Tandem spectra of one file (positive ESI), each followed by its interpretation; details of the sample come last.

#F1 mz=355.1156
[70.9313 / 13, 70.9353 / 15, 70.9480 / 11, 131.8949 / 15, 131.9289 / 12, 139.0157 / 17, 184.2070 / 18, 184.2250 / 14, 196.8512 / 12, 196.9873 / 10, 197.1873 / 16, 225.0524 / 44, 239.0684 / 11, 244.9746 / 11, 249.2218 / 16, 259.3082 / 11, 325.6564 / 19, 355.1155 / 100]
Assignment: Best ion formula, uncertain: C18H20NaO6+. Retention time: 125 s.

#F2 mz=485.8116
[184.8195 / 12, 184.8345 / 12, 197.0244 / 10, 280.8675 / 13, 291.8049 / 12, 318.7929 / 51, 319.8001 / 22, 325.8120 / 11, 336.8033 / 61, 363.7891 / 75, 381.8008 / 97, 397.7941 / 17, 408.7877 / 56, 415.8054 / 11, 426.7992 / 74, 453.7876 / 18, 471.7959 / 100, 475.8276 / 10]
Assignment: Reads as inorganic or metal-containing ion. Confidence 0.80. Retention time: 131 s.

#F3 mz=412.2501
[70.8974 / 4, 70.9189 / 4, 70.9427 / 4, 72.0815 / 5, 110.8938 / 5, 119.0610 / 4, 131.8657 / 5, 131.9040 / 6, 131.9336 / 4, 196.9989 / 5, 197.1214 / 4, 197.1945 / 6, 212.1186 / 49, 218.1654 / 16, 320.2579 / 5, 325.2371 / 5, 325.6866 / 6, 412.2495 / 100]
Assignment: Small ions: 119.0610 C7H7N2+, 72.0815 C4H10N+. Retention time: 136 s.

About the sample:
Source: Halapricum desulfurican
Instrument: Q Exactive
Material: archaeal cells, intact polar lipids
Strain: HSR12-1
Project: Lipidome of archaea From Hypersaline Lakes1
